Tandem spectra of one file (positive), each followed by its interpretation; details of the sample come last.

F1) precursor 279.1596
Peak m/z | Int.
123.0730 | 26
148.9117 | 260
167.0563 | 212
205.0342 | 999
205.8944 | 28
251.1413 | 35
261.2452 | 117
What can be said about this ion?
Composition C16H23O4+; not identified further. This scan alone may not settle the call. Some main peaks are unassigned, so the spectrum may be mixed. RT 5217 s.

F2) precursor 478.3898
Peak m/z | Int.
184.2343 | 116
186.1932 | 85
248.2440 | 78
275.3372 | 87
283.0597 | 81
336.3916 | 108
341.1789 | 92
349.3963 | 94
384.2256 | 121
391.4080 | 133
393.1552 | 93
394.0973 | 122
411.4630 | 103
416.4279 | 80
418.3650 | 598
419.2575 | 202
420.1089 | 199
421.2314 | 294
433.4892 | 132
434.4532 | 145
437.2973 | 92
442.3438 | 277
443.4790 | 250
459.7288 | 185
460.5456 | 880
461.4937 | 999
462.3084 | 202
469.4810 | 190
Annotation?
Best ion formula, uncertain: C29H52NO4+. This scan alone may not settle the call. Some main peaks are unassigned, so the spectrum may be mixed. RT 5221 s.

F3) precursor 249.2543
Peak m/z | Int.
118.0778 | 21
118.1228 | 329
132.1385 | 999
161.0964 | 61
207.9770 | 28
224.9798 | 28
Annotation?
By mass alone: 132.1385 C7H18NO+, 118.1228 C6H16NO+. No confident formula. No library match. RT 5248 s.

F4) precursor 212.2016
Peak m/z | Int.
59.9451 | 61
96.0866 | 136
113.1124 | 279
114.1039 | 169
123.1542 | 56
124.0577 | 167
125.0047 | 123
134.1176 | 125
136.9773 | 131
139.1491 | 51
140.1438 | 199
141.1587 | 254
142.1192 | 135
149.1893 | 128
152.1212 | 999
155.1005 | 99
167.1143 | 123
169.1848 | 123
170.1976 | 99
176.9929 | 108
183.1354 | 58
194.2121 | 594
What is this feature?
Best ion formula, uncertain: C13H26NO+. This scan alone may not settle the call. Some main peaks are unassigned, so the spectrum may be mixed. RT 5252 s.

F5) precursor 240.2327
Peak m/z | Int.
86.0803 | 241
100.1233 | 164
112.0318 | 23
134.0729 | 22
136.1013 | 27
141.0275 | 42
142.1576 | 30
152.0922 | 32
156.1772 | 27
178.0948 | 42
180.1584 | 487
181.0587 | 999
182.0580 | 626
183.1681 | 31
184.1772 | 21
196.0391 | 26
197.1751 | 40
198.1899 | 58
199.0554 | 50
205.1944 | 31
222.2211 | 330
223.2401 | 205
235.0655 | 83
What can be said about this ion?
Best ion formula, uncertain: C15H30NO+. Some main peaks are unassigned, so the spectrum may be mixed. RT 5224 s.

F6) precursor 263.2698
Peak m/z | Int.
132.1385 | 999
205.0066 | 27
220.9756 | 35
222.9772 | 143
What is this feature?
Best ion formula, uncertain: C14H35N2O2+. Confidence 0.81. RT 5184 s.
Fragment ions: 132.1385 = C7H18NO+

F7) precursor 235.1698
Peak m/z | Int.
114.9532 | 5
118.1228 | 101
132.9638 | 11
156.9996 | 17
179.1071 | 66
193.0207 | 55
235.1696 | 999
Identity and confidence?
Neutral losses: C4H8 to 179.1071. No confident formula. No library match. RT 5225 s.

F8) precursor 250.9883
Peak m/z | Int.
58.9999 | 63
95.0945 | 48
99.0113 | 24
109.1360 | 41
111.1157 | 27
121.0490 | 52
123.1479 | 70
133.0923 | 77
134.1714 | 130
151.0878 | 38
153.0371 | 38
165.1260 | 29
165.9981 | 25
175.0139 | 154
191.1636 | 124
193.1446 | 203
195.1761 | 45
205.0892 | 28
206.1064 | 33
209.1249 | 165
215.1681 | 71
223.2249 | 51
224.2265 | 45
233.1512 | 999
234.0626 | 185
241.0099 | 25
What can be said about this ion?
Reads as inorganic or metal-containing ion. This scan alone may not settle the call. Confidence 0.78. RT 5198 s.

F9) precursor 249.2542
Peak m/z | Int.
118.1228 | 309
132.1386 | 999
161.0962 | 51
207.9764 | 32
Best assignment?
By mass alone: 132.1386 C7H18NO+, 118.1228 C6H16NO+. No confident formula. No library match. RT 5186 s.

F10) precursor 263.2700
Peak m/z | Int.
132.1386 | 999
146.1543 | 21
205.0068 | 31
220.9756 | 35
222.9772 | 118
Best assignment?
Best ion formula, uncertain: C14H35N2O2+. Confidence 0.81. RT 5247 s.
Fragment ions: 132.1386 = C7H18NO+

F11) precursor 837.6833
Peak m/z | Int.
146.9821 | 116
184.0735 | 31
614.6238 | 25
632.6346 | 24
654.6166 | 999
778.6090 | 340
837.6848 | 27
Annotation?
Probably SM 42:1;O2, C47H95N2O6P, as [M+Na]+. Confidence 0.83. RT 5242 s.
Fragment ions: 837.6848 = precursor; 778.6090 = C44H86NNaO6P+; 146.9821 = C2H5NaO4P+

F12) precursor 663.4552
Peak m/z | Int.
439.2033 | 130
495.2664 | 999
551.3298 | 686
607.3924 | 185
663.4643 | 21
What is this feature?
[M+H]+ of C42H63O4P, probably Tris(2,4-di-tert-butylphenyl)phosphate, CC(C)(C)c1ccc(OP(=O)(Oc2ccc(C(C)(C)C)cc2C(C)(C)C)Oc2ccc(C(C)(C)C)cc2C(C)(C)C)c(C(C)(C)C)c1. Likely class: Organic phosphoric acids and derivatives. Confidence 0.80. RT 5232 s.
Fragment ions: 607.3924 = C38H56O4P+; 551.3298 = C34H48O4P+; 495.2664 = C30H40O4P+; 439.2033 = C26H32O4P+
Chance of each structure for C42H63O4P [M+H]+: Tris(2,4-di-tert-butylphenyl)phosphate, CC(C)(C)c1ccc(OP(=O)(Oc2ccc(C(C)(C)C)cc2C(C)(C)C)Oc2ccc(C(C)(C)C)cc2C(C)(C)C)c(C(C)(C)C)c1 (0.80); tris(3,5-ditert-butylphenyl) phosphate, CC(C)(C)c1cc(OP(=O)(Oc2cc(C(C)(C)C)cc(C(C)(C)C)c2)Oc2cc(C(C)(C)C)cc(C(C)(C)C)c2)cc(C(C)(C)C)c1 (0.04); not listed (0.16)

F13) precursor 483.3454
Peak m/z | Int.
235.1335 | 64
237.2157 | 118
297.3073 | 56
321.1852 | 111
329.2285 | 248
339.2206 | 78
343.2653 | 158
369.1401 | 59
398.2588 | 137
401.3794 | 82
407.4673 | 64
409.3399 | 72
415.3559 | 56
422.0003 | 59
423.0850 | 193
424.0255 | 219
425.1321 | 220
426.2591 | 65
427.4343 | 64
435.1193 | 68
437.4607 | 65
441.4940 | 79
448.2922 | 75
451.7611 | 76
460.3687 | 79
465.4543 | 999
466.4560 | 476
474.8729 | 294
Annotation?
Composition C29H48NaO4+; not identified further. Another ion of the same compound would help confirm this. Some main peaks are unassigned, so the spectrum may be mixed. RT 5246 s.

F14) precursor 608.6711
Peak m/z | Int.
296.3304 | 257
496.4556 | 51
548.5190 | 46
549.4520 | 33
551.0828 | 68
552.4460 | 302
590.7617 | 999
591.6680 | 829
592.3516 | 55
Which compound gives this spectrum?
Best ion formula, uncertain: C41H86NO+. RT 5219 s.

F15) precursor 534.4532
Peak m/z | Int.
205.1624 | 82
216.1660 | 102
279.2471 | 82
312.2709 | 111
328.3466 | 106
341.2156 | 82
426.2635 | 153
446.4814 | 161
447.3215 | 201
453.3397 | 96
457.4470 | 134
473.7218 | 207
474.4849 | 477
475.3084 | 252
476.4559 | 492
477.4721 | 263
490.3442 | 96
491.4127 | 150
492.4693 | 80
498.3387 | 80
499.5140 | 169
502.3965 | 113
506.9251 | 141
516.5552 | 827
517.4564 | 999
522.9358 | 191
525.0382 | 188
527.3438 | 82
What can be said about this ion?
Best ion formula, uncertain: C33H60NO4+. This scan alone may not settle the call. RT 5234 s.

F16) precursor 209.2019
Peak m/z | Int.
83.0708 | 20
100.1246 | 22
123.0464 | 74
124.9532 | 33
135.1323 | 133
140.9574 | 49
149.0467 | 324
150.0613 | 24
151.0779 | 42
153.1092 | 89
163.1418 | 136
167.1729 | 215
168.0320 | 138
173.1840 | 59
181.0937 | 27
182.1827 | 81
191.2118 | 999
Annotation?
Best ion formula, uncertain: C13H25N2+. This scan alone may not settle the call. Some main peaks are unassigned, so the spectrum may be mixed. RT 5189 s.

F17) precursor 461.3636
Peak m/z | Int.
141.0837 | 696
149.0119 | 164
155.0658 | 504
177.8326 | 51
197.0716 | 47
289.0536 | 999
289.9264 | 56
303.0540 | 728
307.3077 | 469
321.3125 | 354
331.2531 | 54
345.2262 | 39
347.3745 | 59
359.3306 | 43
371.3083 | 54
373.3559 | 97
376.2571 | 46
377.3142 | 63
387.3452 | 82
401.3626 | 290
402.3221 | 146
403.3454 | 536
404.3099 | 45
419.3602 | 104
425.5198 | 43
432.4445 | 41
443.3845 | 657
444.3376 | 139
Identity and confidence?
Best ion formula, uncertain: C29H49O4+. This scan alone may not settle the call. Some main peaks are unassigned, so the spectrum may be mixed. RT 5222 s.

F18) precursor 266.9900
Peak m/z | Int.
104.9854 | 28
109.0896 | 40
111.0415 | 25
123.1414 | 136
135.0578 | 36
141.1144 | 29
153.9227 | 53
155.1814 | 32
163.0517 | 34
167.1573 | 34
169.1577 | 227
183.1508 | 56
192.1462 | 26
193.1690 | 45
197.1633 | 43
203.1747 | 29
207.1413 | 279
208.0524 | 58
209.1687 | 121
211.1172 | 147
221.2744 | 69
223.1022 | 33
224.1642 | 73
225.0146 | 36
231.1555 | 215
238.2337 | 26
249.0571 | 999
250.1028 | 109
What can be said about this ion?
Reads as inorganic or metal-containing ion. This scan alone may not settle the call. Confidence 0.78. RT 5195 s.

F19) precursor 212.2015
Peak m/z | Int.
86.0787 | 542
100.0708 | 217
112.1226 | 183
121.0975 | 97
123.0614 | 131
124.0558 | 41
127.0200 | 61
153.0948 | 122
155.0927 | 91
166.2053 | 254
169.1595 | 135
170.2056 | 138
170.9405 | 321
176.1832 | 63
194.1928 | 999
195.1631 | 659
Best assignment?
Best ion formula, uncertain: C13H26NO+. This scan alone may not settle the call. Some main peaks are unassigned, so the spectrum may be mixed. RT 5188 s.

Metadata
Species: Homo sapiens
Acquired on: LTQ Orbitrap Velos
Material: primary lung fibroblasts
Method: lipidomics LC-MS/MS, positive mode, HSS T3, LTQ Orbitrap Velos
Treatment: mock infection (no virus)
Time: 24 h
Project: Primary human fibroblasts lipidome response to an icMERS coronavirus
